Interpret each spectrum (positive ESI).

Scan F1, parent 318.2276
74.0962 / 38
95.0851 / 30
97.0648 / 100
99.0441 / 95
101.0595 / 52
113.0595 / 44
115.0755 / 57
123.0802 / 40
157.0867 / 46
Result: Ion formula probably C16H32NO5+. Estimated probability 0.83. The spectrum may be mixed. RT 29.7 min. Collision energy 30.

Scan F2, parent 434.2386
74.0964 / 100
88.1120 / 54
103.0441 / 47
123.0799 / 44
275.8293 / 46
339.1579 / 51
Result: Ion formula probably C20H36NO9+. A better scan would help confirm this. Estimated probability 0.77. The spectrum may be mixed. RT 29.7 min. Collision energy 30.

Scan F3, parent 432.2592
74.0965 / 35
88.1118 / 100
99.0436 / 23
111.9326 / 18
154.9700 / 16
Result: By mass alone: 99.0436 C5H7O2+, 88.1118 C5H14N+, 74.0965 C4H12N+. The spectrum may be mixed. RT 29.6 min. Collision energy 30.

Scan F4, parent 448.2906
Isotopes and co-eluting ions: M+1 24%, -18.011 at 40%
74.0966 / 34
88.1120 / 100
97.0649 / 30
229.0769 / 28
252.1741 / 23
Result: Ion formula probably C22H42NO8+. A better scan would help confirm this. Estimated probability 0.71. RT 29.6 min. Collision energy 30.

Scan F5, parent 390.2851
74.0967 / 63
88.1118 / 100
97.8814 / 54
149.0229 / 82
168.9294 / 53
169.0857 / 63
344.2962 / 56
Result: Ion formula probably C20H40NO6+. A better scan would help confirm this. Estimated probability 0.83. The spectrum may be mixed. RT 29.7 min. Collision energy 30.

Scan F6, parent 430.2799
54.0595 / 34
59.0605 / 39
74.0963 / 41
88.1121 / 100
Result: Ion formula probably C22H40NO7+. Another ion of the same compound would help confirm this. Estimated probability 0.66. The spectrum may be mixed. RT 29.7 min. Collision energy 30.

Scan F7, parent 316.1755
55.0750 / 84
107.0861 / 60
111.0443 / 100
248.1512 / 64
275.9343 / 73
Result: The ion is C15H26NO6+. A better scan would help confirm this. The spectrum may be mixed. RT 29.7 min. Collision energy 30.

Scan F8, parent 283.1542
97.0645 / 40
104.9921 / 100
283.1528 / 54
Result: The ion is C15H23O5+. May be an in-source fragment. The spectrum may be mixed. RT 29.7 min. Collision energy 30.

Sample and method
Mass spectrometer: Thermo Orbitrap ID-X Tribrid
Run type: pooled QC
Method: positive mode lipidomics, C18
Run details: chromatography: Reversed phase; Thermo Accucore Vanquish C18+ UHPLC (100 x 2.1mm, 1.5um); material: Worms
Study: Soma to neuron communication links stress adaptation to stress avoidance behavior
